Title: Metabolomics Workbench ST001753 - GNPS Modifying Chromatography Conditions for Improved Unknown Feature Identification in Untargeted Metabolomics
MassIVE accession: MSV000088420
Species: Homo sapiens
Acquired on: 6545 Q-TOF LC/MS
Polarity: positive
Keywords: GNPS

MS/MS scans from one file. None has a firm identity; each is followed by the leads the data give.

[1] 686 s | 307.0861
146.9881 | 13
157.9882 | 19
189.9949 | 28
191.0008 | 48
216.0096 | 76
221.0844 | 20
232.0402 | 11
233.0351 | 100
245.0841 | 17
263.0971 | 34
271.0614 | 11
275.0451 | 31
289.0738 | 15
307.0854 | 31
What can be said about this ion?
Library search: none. No formula scored well. Precursor loses CO2 to 263.0971, C3H2O3 to 221.0844.

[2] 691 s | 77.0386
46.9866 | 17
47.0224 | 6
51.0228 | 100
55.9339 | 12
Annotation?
Composition C6H5+; not identified further.
Peaks: m/z 51.0228 C4H3+ loss of C2H2
Ranked candidates: Phenol, Oc1ccccc1 as [M+H-H2O]+: 0.50; Butalene, c1cc2ccc1=2 as [M+H]+: 0.05; other: 0.45

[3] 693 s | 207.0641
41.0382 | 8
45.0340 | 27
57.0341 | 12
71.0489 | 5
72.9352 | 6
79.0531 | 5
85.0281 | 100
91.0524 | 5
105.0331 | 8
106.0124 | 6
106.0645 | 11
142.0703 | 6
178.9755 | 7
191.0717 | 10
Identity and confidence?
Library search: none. No formula scored well. Small ions: 85.0281 C4H5O2+, 71.0489 C4H7O+, 41.0382 C3H5+.

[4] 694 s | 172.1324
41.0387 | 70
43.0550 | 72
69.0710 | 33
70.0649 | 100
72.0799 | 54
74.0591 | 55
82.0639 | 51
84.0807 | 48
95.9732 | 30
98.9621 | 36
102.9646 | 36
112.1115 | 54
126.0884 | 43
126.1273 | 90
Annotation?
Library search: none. No formula scored well. Precursor loses CH2O2 to 126.1273, C2H4O2 to 112.1115. Small ions: 126.1273 C8H16N+, 112.1115 C7H14N+, 84.0807 C5H10N+, 70.0649 C4H8N+, 41.0387 C3H5+.

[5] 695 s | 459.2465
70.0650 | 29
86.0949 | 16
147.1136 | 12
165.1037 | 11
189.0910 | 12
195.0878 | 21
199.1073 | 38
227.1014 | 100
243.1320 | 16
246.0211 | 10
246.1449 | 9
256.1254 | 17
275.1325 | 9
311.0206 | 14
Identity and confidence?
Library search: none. No formula scored well. Small ions: 70.0650 C4H8N+.

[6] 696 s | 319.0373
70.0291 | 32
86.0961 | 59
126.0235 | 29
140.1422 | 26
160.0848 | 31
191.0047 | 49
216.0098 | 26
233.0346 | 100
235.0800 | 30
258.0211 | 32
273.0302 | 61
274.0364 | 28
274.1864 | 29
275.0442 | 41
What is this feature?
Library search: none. No formula scored well. Small ions: 86.0961 C5H12N+, 70.0291 C3H4NO+.

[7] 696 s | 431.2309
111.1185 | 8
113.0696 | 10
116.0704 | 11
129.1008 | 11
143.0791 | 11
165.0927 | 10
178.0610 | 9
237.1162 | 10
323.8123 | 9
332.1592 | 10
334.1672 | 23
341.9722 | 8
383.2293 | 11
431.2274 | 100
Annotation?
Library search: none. No formula scored well. Small ions: 116.0704 C5H10NO2+.

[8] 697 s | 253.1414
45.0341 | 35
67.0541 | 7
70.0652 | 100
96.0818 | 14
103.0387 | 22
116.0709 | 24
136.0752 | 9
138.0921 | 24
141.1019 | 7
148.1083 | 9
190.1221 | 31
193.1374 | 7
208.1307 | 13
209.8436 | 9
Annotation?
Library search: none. No formula scored well. Small ions: 103.0387 C4H7O3+, 70.0652 C4H8N+, 67.0541 C5H7+.

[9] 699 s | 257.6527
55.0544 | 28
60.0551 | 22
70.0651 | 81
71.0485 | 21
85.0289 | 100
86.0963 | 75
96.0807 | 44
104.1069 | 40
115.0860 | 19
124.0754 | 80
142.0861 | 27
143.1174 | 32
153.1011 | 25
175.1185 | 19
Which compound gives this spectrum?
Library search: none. No formula scored well. Small ions: 55.0544 C4H7+.

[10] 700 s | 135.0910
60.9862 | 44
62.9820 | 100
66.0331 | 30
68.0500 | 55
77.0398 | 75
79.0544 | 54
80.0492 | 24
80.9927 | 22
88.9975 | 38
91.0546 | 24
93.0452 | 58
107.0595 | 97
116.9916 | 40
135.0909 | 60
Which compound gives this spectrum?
The ion at 68.0500 would be the monomer if this is a proton-bound dimer. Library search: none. No formula scored well. Precursor loses C2H4 to 107.0595. Small ions: 91.0546 C7H7+, 80.0492 C5H6N+, 79.0544 C6H7+.

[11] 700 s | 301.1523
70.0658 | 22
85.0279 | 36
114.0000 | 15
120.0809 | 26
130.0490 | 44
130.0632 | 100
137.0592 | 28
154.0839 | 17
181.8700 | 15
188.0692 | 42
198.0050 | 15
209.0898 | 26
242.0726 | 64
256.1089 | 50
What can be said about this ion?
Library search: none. No formula scored well. Small ions: 120.0809 C8H10N+, 85.0279 C4H5O2+.

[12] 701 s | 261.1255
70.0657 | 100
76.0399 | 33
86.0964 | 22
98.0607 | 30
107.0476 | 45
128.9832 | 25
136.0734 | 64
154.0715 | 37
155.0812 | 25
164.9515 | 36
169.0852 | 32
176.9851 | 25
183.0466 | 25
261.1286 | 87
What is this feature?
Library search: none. No formula scored well. Small ions: 155.0812 C7H11N2O2+, 86.0964 C5H12N+.

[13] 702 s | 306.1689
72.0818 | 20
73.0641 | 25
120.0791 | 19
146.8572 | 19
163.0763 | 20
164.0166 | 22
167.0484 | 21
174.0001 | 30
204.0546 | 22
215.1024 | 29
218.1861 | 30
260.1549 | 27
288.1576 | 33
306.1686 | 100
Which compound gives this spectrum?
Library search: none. No formula scored well. Precursor loses H2O to 288.1576.

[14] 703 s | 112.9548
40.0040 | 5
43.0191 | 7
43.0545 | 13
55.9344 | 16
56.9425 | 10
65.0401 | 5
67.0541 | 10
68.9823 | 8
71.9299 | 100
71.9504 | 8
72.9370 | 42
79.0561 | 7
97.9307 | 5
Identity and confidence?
Likely inorganic or metal-containing ion.

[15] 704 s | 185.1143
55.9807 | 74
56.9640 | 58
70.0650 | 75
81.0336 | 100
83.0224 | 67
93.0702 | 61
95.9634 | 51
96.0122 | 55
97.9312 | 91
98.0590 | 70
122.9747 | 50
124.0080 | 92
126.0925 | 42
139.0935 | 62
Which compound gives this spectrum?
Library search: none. No formula scored well.
